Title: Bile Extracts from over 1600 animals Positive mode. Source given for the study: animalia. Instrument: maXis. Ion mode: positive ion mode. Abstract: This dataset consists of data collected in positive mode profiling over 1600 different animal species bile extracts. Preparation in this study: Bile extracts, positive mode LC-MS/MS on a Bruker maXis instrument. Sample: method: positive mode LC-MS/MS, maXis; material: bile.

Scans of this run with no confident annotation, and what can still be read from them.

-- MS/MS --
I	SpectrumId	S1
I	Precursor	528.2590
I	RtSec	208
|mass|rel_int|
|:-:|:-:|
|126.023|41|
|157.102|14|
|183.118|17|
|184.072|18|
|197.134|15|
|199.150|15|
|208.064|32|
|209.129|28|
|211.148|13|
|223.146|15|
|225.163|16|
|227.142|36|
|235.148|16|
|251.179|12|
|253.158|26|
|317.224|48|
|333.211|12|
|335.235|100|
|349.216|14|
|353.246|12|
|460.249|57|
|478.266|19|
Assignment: Tentative composition C26H42NO8S+. Class: Steroids and steroid derivatives.
Peak assignments: 126.023 C2H8NO3S+ | 157.102 C12H13+ | 183.118 C11H19S+ | 199.150 C12H23S+ | 208.064 C7H14NO4S+ | 211.148 C16H19+ | 223.146 C17H19+ | 225.163 C17H21+ | 227.142 C16H19O+ | 251.179 C19H23+ | 253.158 C18H21O+ | 317.224 C24H29+ | 335.235 C24H31O+

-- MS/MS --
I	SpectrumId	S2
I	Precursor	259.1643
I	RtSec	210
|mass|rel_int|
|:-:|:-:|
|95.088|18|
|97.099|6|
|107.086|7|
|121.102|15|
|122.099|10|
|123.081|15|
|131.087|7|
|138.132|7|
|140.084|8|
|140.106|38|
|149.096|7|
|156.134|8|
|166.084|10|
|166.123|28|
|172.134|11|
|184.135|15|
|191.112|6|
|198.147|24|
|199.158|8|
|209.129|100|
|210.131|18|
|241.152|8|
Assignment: Ion C12H23N2O4+, likely [M+H]+ of C12H22N2O4; structure open.
Peak assignments: 97.099 C7H13+ | 107.086 C8H11+ | 121.102 C9H13+ | 123.081 C8H11O+ | 131.087 C10H11+ | 140.106 C8H14NO+ | 149.096 C10H13O+ | 166.123 C10H16NO+ (loss of C2H7NO3) | 172.134 C9H18NO2+ (loss of C3H5NO2) | 198.147 C11H20NO2+ (loss of CH3NO2) | 209.129 C11H17N2O2+ (loss of CH6O2) | 241.152 C12H21N2O3+ (loss of H2O)

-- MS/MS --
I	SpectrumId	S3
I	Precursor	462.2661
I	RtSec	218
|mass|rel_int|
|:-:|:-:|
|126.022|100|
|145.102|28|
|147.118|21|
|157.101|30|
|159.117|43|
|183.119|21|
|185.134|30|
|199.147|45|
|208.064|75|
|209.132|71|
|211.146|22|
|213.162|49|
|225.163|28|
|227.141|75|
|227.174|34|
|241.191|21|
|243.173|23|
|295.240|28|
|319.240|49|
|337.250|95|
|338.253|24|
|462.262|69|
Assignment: Tentative composition C26H40NO4S+.
Peak assignments: 126.022 C2H8NO3S+ | 147.118 C11H15+ | 157.101 C12H13+ | 159.117 C12H15+ | 183.119 C11H19S+ | 185.134 C11H21S+ | 199.147 C15H19+ | 208.064 C7H14NO4S+ | 209.132 C16H17+ | 211.146 C16H19+ | 213.162 C16H21+ | 225.163 C17H21+ | 227.141 C16H19O+ | 243.173 C17H23O+ | 295.240 C22H31+ | 319.240 C24H31+ | 337.250 C24H33O+ | 462.262 C26H40NO4S+ (precursor)

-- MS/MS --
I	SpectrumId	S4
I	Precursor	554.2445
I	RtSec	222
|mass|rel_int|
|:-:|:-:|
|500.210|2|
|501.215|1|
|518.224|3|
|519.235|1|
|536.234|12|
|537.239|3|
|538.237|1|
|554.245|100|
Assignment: Precursor loses H2O to 536.234, 2 H2O to 518.224, 3 H2O to 500.210. Tentative formulas, best first: C23H40NO14+, score 0.74. Top candidate: [M+H]+ of C23H39NO14. Assuming C23H40NO14+: assigned ions: 536.234 C23H38NO13+, 518.224 C23H36NO12+, 500.210 C23H34NO11+.

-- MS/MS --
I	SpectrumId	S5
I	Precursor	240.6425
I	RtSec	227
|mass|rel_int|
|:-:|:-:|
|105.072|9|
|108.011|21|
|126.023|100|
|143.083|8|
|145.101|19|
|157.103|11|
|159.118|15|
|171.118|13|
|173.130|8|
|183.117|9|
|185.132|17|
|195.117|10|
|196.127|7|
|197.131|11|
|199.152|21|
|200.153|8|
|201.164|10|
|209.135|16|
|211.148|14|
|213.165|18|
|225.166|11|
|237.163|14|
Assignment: Not annotated.

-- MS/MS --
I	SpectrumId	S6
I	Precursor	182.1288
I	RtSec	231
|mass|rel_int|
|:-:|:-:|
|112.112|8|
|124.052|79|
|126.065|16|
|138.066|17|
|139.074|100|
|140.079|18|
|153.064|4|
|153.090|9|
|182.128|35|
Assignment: Ion C9H16N3O+, likely [M+H]+ of C9H15N3O; structure open. A better scan would help confirm this.
Peak assignments: 112.112 C7H14N+ (loss of C2H2N2O) | 124.052 C5H6N3O+ (loss of C4H10) | 126.065 C5H8N3O+ (loss of C4H8) | 138.066 C6H8N3O+ (loss of C3H8) | 182.128 C9H16N3O+ (precursor)

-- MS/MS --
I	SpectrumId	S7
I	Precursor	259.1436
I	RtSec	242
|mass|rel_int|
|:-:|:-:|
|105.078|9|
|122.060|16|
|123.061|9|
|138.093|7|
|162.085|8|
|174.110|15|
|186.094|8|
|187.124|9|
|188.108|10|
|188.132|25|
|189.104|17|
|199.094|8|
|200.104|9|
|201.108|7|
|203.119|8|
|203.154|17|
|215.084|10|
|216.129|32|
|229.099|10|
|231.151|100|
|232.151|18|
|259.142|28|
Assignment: Tentative composition C15H19N2O2+.
Peak assignments: 122.060 C7H8NO+ | 138.093 C8H12NO+ | 187.124 C12H15N2+ (loss of C3H4O2) | 188.108 C12H14NO+ (loss of C3H5NO) | 203.119 C12H15N2O+ (loss of C3H4O) | 203.154 C13H19N2+ (loss of C2O2) | 229.099 C13H13N2O2+ (loss of C2H6) | 231.151 C14H19N2O+ (loss of CO) | 259.142 C15H19N2O2+ (precursor)

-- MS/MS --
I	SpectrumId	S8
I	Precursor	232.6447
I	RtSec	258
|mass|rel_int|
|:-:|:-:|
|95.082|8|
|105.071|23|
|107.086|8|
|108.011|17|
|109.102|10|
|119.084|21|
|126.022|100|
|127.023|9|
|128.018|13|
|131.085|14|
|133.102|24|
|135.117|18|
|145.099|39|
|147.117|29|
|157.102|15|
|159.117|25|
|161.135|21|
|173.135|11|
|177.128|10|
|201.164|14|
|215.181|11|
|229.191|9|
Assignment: Not annotated.

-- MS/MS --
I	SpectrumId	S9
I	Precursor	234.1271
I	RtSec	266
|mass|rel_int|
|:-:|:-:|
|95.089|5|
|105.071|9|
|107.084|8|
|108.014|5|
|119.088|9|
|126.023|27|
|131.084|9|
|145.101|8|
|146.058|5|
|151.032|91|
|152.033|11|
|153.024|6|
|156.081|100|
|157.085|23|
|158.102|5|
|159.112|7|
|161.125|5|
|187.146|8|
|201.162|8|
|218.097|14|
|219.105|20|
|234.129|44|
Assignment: Tentative composition C17H16N+.

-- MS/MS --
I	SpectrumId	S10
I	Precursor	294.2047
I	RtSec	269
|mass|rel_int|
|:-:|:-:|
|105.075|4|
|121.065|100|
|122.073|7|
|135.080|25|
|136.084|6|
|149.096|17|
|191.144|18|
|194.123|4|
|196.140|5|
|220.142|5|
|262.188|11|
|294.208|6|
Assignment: The ion is C17H28NO3+. A better scan would help confirm this.
Peak assignments: 121.065 C8H9O+ | 135.080 C9H11O+ | 149.096 C10H13O+ | 191.144 C13H19O+ | 294.208 C17H28NO3+ (precursor)

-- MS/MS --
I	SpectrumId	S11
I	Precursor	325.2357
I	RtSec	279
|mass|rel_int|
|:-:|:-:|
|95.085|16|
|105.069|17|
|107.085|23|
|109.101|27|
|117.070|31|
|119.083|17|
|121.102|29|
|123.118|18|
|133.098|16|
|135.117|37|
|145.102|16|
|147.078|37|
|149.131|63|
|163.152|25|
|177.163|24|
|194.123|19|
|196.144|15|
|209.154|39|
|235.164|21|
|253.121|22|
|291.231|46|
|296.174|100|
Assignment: Tentative composition C19H33O4+.
Peak assignments: 95.085 C7H11+ | 105.069 C8H9+ | 107.085 C8H11+ | 109.101 C8H13+ | 117.070 C9H9+ | 119.083 C9H11+ | 121.102 C9H13+ | 123.118 C9H15+ | 135.117 C10H15+ | 145.102 C11H13+ | 149.131 C11H17+ | 177.163 C13H21+ | 209.154 C13H21O2+

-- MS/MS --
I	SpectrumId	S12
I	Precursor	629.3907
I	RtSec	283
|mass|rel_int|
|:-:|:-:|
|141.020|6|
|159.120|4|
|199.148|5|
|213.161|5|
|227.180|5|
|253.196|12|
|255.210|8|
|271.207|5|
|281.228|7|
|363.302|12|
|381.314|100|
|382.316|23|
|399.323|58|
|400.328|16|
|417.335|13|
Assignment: Ion C33H57O11+, likely [M+H]+ of C33H56O11; structure open.

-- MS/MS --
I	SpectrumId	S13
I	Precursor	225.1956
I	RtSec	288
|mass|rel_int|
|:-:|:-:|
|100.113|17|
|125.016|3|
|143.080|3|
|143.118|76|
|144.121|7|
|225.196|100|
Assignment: [M+H]+ of C13H24N2O; best candidate, uncertain: Dicyclohexylurea, O=C(NC1CCCCC1)NC1CCCCC1. A better scan would help confirm this.
Chance of each structure for C13H24N2O [M+H]+: Dicyclohexylurea, O=C(NC1CCCCC1)NC1CCCCC1: 0.58 | not listed: 0.42
Peak assignments: 100.113 C6H14N+ | 143.118 C7H15N2O+ (loss of C6H10) | 225.196 C13H25N2O+ (precursor)

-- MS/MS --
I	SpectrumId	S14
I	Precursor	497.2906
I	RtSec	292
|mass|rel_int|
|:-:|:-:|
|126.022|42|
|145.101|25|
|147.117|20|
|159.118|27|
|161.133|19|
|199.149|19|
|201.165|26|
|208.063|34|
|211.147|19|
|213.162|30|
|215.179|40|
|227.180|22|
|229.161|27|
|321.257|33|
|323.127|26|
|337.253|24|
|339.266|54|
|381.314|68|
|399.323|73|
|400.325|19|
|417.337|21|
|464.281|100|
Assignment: The ion is C27H45O6S+.
Peak assignments: 145.101 C11H13+ | 147.117 C11H15+ | 159.118 C12H15+ | 161.133 C12H17+ | 199.149 C15H19+ | 211.147 C16H19+ | 213.162 C16H21+ | 215.179 C16H23+ | 227.180 C17H23+ | 229.161 C13H25OS+ | 323.127 C17H23O4S+ | 339.266 C24H35O+ | 381.314 C24H45OS+ | 399.323 C27H43O2+ (loss of H2O4S) | 417.337 C27H45O3+ (loss of SO3)

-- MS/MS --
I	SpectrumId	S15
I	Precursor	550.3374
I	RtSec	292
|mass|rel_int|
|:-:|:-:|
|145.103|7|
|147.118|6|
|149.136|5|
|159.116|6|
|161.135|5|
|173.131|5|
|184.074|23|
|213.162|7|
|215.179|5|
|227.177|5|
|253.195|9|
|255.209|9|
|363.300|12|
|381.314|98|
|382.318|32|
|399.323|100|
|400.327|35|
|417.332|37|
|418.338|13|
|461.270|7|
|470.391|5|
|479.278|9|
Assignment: The ion is C27H52NO8S+. Class: Steroids and steroid derivatives.
Peak assignments: 145.103 C8H17S+ | 159.116 C12H15+ | 161.135 C9H21S+ | 173.131 C13H17+ | 184.074 C12H10NO+ | 213.162 C16H21+ | 215.179 C16H23+ | 227.177 C17H23+ | 255.209 C19H27+ | 381.314 C24H45OS+ | 461.270 C27H41O4S+ (loss of H11NO4) | 479.278 C27H43O5S+ (loss of H9NO3)

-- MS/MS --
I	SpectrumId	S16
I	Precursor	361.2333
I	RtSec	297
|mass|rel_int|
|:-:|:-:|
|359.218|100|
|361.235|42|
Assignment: Tentative composition C22H33O4+. A better scan would help confirm this. Much of the strong signal is not assigned to this ion.

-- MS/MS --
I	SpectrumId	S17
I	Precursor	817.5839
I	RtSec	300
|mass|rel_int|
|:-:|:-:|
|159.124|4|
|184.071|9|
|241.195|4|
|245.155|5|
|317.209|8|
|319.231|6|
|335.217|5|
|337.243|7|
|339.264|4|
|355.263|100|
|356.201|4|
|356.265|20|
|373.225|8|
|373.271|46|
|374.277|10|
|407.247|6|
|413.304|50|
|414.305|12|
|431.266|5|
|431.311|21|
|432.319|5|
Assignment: Tentative composition C48H81O10+.
Peak assignments: 241.195 C18H25+ | 245.155 C16H21O2+ | 317.209 C20H29O3+ | 335.217 C20H31O4+ | 339.264 C24H35O+ | 355.263 C24H35O2+ | 373.225 C19H33O7+ | 373.271 C24H37O3+ | 413.304 C27H41O3+ | 431.266 C22H39O8+ | 431.311 C27H43O4+

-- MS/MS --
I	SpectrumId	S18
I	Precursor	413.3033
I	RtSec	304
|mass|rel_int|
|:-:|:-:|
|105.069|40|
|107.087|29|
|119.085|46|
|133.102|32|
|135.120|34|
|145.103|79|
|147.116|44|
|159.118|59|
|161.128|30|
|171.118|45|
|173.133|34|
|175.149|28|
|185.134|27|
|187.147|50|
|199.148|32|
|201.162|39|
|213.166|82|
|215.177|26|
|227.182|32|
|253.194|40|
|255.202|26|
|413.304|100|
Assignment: The ion is C27H41O3+. Class: Steroids and steroid derivatives.
Peak assignments: 105.069 C8H9+ | 119.085 C9H11+ | 133.102 C10H13+ | 147.116 C11H15+ | 159.118 C12H15+ | 171.118 C13H15+ | 173.133 C13H17+ | 175.149 C13H19+ | 185.134 C14H17+ | 187.147 C14H19+ | 199.148 C15H19+ | 201.162 C15H21+ | 215.177 C16H23+ | 253.194 C19H25+ | 413.304 C27H41O3+ (precursor)

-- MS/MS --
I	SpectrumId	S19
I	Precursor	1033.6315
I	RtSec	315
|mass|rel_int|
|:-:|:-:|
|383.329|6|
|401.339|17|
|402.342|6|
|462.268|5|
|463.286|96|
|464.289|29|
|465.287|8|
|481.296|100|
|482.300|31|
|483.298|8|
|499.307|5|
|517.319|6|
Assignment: Tentative composition C54H97O14S2+. Class: Steroids and steroid derivatives.
Peak assignments: 383.329 C27H43O+

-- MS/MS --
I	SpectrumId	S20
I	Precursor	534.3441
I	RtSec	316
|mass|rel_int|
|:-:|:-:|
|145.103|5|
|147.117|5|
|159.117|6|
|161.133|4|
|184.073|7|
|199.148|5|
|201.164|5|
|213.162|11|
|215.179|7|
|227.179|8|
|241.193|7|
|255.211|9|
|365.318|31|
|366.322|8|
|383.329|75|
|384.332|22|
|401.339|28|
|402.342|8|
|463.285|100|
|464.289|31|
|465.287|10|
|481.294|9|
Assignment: Tentative composition C27H52NO7S+.
Peak assignments: 147.117 C11H15+ | 159.117 C12H15+ | 161.133 C12H17+ | 199.148 C15H19+ | 201.164 C15H21+ | 213.162 C16H21+ | 215.179 C16H23+ | 227.179 C17H23+ | 241.193 C18H25+ | 255.211 C19H27+ | 383.329 C24H47OS+ | 401.339 C24H49O2S+ | 463.285 C27H43O4S+ (loss of H9NO3) | 481.294 C27H45O5S+ (loss of 2 H2O + NH3)

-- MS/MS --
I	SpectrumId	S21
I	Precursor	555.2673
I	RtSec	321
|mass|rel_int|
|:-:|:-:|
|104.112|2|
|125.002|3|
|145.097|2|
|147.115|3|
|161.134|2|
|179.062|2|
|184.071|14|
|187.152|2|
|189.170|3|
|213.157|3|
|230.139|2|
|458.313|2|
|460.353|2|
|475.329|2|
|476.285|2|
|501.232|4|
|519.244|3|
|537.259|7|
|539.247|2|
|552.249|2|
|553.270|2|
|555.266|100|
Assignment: Precursor loses H2O to 537.259, 2 H2O to 519.244, 3 H2O to 501.232.

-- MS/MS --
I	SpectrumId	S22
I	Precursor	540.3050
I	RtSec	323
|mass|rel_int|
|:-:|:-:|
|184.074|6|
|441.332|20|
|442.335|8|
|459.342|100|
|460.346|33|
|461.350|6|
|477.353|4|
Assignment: Ion C27H48NaO7S+, likely [M+Na]+ of C27H48O7S; structure open. The selected precursor is its M+1 isotope peak.
